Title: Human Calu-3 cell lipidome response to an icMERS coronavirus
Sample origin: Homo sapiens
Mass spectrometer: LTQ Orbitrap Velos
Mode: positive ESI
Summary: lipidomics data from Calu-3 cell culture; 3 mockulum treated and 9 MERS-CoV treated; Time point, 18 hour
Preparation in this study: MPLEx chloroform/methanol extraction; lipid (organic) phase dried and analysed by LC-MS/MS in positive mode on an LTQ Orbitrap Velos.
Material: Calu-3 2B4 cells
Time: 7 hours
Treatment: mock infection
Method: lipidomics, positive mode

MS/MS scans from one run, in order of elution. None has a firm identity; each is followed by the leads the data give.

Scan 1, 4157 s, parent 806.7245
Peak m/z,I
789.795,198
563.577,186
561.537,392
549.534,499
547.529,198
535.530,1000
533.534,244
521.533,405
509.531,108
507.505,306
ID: Ion formula probably C50H96NO6+.

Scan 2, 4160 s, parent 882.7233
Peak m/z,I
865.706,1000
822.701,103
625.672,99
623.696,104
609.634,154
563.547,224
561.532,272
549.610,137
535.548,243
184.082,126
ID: Ion formula probably C52H99NO7P+. What was isolated is the M+2 isotope of that ion.

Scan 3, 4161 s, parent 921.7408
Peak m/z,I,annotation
904.869,439,
903.860,131,
650.636,159,
649.653,83,
622.615,133,C40H80NO3+
621.604,89,
576.610,1000,C39H78NO+
575.626,990,C39H79N2+
311.244,96,
ID: Ion formula probably C54H102N2O7P+. This ion alone may not settle the call.

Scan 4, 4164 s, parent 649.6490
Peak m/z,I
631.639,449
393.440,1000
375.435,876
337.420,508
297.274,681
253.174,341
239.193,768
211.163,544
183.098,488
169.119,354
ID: Ion formula probably C43H85O3+. This ion alone may not settle the call. Much of the strong signal is not assigned to this ion.

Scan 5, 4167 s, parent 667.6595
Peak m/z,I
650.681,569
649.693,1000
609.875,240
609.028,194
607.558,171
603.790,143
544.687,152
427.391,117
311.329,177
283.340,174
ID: Ion formula probably C43H87O4+. This scan alone may not settle the call.

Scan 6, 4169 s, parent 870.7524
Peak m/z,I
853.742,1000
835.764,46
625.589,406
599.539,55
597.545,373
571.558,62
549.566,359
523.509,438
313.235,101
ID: Ion formula probably C55H100NO6+. This scan alone may not settle the call.

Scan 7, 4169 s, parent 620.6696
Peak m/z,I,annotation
620.671,1000,C42H86NO+ precursor
368.389,10,C24H50NO+
340.358,167,C22H46NO+
326.342,7,C21H44NO+
312.326,113,C20H42NO+
284.295,78,C18H38NO+
ID: Ion formula probably C42H86NO+.
Chance of each structure for C42H85NO [M+H]+: 30% N-icosyldocosanamide, CCCCCCCCCCCCCCCCCCCCCC(=O)NCCCCCCCCCCCCCCCCCCCC; 12% N-docosylicosanamide, CCCCCCCCCCCCCCCCCCCCCCNC(=O)CCCCCCCCCCCCCCCCCCC; 6% N-tetracosyloctadecanamide, CCCCCCCCCCCCCCCCCCCCCCCCNC(=O)CCCCCCCCCCCCCCCCC; 52% not listed

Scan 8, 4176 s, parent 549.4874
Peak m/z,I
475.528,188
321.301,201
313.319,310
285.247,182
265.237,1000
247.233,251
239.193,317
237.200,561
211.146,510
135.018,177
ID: Composition C35H65O4+; not identified further. This scan alone may not settle the call.

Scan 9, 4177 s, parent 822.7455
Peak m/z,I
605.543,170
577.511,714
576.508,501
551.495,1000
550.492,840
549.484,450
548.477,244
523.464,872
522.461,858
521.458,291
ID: Ion formula probably C51H98NO6+. What was isolated is the M+2 isotope of that ion.

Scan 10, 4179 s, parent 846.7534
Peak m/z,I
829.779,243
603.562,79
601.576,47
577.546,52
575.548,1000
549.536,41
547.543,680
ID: Composition C53H100NO6+; not identified further. This scan alone may not settle the call.

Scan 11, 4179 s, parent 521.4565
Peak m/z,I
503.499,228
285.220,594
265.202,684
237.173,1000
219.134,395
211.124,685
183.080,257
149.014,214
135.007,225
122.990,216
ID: Composition C33H61O4+; not identified further. This scan alone may not settle the call.

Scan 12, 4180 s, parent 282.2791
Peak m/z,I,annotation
282.280,1000,C18H36NO+ precursor
265.253,300,C18H33O+ (loss of NH3)
247.243,355,C18H31+ (loss of H2O + NH3)
149.133,103,C11H17+ (loss of C7H19NO)
135.117,108,C10H15+ (loss of C8H21NO)
128.107,89,C7H14NO+ (loss of C11H22)
114.091,105,C6H12NO+ (loss of C12H24)
111.117,94,C8H15+ (loss of C10H21NO)
97.101,131,C7H13+ (loss of C11H23NO)
95.085,80,C7H11+ (loss of C11H25NO)
ID: Tentatively the lipid FA 18:1 amide (C18H35NO, [M+H]+).

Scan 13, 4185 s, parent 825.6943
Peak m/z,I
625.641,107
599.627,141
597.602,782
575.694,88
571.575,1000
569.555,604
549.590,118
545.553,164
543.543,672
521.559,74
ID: Composition C51H94NaO6+; not identified further. This scan alone may not settle the call.

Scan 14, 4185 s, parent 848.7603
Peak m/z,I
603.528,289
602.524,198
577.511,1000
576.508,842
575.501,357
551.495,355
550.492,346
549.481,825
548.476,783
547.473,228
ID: Ion formula probably C53H100NO6+. What was isolated is the M+2 isotope of that ion.

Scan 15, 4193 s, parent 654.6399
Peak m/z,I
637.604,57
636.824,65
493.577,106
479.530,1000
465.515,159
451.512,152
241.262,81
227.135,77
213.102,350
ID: Reads as inorganic or metal-containing ion.

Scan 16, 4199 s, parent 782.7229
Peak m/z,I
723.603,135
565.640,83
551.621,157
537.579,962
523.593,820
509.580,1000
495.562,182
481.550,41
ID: Ion formula probably C48H96NO6+. This scan alone may not settle the call.

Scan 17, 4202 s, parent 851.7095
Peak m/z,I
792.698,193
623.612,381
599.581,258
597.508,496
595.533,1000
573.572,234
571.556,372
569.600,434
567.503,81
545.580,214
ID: Composition C53H96NaO6+; not identified further. This scan alone may not settle the call.

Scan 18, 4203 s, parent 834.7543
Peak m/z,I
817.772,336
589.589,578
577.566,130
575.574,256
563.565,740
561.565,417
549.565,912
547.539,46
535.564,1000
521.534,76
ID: Composition C52H100NO6+; not identified further. This scan alone may not settle the call.

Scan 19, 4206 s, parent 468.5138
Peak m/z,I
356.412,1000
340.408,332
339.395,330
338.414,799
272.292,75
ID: Composition C31H66NO+; not identified further. This scan alone may not settle the call. Much of the strong signal is not assigned to this ion.

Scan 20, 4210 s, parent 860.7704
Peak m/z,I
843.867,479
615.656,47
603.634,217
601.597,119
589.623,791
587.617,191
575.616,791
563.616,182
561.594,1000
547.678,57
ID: Ion formula probably C54H102NO6+.

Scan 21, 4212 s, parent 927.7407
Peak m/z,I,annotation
927.742,1000,C59H100NaO6+ precursor
671.502,363,C43H68NaO4+
649.520,173,
645.486,344,C41H66NaO4+
623.505,177,C41H67O4+
599.502,173,C37H68NaO4+
577.520,483,
351.230,198,C22H32NaO2+
109.101,198,C8H13+
95.085,324,C7H11+
ID: Ion formula probably C59H100NaO6+.

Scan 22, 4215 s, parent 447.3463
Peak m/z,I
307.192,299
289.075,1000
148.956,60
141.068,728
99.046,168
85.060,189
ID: Ion formula probably C28H47O4+. This scan alone may not settle the call. Much of the strong signal is not assigned to this ion.

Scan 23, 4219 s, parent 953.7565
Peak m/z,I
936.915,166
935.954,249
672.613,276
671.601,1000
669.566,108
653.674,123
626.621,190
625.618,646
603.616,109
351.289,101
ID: Composition C61H102NaO6+; not identified further. This scan alone may not settle the call.

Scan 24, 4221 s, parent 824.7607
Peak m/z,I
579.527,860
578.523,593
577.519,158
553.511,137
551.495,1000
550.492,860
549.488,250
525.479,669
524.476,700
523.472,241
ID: Ion formula probably C51H100NO6+. What was isolated is the M+2 isotope of that ion.

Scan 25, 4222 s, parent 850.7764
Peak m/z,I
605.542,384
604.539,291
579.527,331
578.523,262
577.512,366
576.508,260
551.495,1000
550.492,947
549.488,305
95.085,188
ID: Ion formula probably C53H102NO6+. What was isolated is the M+2 isotope of that ion.

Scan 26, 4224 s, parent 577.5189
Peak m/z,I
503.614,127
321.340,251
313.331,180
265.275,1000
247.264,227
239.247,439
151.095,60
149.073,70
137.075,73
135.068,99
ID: Ion formula probably C37H69O4+. This scan alone may not settle the call.

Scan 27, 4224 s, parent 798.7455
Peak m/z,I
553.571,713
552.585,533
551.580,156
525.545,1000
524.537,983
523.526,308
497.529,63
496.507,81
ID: Ion formula probably C49H98NO6+. What was isolated is the M+2 isotope of that ion.

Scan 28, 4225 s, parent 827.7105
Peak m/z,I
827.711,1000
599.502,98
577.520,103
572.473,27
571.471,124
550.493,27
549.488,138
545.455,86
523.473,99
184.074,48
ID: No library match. No confident formula.

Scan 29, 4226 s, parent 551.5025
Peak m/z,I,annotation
551.501,1000,C35H67O4+ precursor
239.237,174,C16H31O+
137.133,97,C10H17+
135.117,58,C10H15+
123.117,163,C9H15+
121.101,53,C9H13+
111.117,75,C8H15+
109.101,284,C8H13+
97.101,151,C7H13+
95.085,406,C7H11+
ID: Ion formula probably C35H67O4+. This scan alone may not settle the call.

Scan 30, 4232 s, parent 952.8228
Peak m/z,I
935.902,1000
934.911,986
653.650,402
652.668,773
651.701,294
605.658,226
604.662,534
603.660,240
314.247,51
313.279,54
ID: Ion formula probably C61H108NO6+. What was isolated is the M+2 isotope of that ion.
